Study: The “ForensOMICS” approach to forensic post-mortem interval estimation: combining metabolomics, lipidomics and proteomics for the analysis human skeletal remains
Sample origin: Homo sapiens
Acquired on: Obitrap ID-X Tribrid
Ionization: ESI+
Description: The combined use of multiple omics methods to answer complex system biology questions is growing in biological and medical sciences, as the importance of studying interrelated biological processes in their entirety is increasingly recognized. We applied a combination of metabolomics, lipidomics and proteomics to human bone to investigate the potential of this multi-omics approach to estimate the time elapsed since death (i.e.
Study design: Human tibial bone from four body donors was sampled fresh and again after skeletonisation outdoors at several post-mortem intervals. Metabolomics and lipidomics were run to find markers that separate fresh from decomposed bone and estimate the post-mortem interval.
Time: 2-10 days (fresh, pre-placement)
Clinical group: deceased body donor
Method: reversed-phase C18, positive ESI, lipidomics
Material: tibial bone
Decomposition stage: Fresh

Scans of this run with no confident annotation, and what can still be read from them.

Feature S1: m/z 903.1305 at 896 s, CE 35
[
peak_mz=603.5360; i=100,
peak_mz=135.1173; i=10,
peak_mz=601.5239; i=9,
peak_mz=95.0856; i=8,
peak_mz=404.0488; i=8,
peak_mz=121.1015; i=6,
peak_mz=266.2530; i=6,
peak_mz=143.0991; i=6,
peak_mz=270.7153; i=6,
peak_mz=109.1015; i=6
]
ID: Low-mass fragments fit 135.1173 C10H15+, 121.1015 C9H13+, 109.1015 C8H13+, 95.0856 C7H11+. The spectrum may be mixed.

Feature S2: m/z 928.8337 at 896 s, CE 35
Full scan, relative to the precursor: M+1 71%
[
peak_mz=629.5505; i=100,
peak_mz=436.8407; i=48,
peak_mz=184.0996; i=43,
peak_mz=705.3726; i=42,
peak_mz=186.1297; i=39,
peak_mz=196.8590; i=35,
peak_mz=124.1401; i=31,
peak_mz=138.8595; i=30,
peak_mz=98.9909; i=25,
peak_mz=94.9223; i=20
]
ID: C59H110NO6+; most likely C59H106O6 as [M+NH4]+. No structure assigned. Much of the strong signal is not assigned to this ion.

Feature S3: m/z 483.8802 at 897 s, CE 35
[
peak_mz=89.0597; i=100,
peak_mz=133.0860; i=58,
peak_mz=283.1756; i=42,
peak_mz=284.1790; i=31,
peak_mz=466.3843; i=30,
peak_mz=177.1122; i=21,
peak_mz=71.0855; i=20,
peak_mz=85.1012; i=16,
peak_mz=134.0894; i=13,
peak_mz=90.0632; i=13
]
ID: Low-mass fragments fit 89.0597 C4H9O2+, 85.1012 C6H13+, 71.0855 C5H11+. Possible markers: 89.0597 (polyethylene glycol unit). The spectrum may be mixed.

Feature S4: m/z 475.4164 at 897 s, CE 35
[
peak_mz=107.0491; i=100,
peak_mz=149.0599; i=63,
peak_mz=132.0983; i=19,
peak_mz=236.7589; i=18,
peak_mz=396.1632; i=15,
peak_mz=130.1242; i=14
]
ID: Tentatively octadecyl 3-(3-tert-butyl-4-hydroxyphenyl)propanoate, CCCCCCCCCCCCCCCCCCOC(=O)CCc1ccc(O)c(C(C)(C)C)c1 or a related isomer (C31H54O3, [M+H]+). This scan alone may not settle the call. (p = 0.57).
Ranked candidates for C31H54O3 [M+H]+: octadecyl 3-(3-tert-butyl-4-hydroxyphenyl)propanoate, CCCCCCCCCCCCCCCCCCOC(=O)CCc1ccc(O)c(C(C)(C)C)c1 0.57 | tetradecyl 3-(3,5-ditert-butyl-4-hydroxyphenyl)propanoate, CCCCCCCCCCCCCCOC(=O)CCc1cc(C(C)(C)C)c(O)c(C(C)(C)C)c1 0.03 | something else 0.40

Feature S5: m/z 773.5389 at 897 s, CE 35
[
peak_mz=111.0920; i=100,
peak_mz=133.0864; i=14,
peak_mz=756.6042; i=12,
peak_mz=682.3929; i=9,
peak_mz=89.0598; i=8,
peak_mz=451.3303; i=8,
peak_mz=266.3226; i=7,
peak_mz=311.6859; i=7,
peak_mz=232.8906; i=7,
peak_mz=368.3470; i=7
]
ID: Low-mass fragments fit 111.0920 C6H11N2+, 89.0598 C4H9O2+.

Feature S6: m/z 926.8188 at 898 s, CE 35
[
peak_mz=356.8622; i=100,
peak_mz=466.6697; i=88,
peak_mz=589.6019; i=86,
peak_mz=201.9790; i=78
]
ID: Ion formula probably C59H108NO6+. Much of the strong signal is not assigned to this ion.

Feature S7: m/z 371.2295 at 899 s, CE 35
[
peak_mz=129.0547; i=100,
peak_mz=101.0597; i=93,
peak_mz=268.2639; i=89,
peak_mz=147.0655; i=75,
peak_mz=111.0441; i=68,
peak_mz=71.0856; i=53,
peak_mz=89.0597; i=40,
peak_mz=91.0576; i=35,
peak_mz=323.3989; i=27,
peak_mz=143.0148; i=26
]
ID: Low-mass fragments fit 147.0655 C6H11O4+, 129.0547 C6H9O3+, 111.0441 C6H7O2+, 101.0597 C5H9O2+, 89.0597 C4H9O2+, 71.0856 C5H11+. Possible markers: 89.0597 (polyethylene glycol unit).

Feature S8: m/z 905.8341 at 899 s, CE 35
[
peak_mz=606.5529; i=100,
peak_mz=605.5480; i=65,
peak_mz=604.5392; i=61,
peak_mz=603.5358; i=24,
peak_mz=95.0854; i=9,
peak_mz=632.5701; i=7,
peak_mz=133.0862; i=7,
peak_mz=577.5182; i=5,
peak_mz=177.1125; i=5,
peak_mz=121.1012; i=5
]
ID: Ion formula probably C57H110NO6+. The selected precursor is its M+1 isotope peak. The spectrum may be mixed.

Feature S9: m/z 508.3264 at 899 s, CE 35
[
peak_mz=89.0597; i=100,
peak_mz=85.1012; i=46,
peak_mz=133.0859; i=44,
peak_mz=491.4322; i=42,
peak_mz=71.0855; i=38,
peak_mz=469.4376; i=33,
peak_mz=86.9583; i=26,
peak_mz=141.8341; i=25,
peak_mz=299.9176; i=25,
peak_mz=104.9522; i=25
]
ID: Ion formula probably C26H47NNaO7+. This scan alone may not settle the call. (p = 0.82) The spectrum may be mixed.

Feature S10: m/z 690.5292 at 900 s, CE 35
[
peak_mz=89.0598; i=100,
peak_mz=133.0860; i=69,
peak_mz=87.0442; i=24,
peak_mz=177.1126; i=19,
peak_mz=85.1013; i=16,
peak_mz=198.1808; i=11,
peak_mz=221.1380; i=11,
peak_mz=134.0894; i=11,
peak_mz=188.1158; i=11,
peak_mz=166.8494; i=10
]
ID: Low-mass fragments fit 89.0598 C4H9O2+, 87.0442 C4H7O2+, 85.1013 C6H13+. Possible markers: 89.0598 (polyethylene glycol unit). The spectrum may be mixed.

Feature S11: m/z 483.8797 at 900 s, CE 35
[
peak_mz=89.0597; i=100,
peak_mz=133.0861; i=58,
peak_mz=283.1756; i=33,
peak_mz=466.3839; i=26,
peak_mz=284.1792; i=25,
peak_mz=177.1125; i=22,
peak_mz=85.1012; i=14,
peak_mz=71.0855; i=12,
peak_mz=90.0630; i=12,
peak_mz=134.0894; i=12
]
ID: Low-mass fragments fit 89.0597 C4H9O2+, 85.1012 C6H13+, 71.0855 C5H11+. Possible markers: 89.0597 (polyethylene glycol unit). The spectrum may be mixed.

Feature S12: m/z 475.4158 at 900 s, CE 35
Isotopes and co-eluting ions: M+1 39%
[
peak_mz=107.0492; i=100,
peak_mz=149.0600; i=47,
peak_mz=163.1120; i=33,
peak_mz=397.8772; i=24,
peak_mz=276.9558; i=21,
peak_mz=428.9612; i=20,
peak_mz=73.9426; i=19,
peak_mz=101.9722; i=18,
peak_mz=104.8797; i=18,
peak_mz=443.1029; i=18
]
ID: Fragment formulas: 163.1120 C11H15O+, 149.0600 C9H9O2+, 107.0492 C7H7O+. Ion formula probably C31H55O3+.
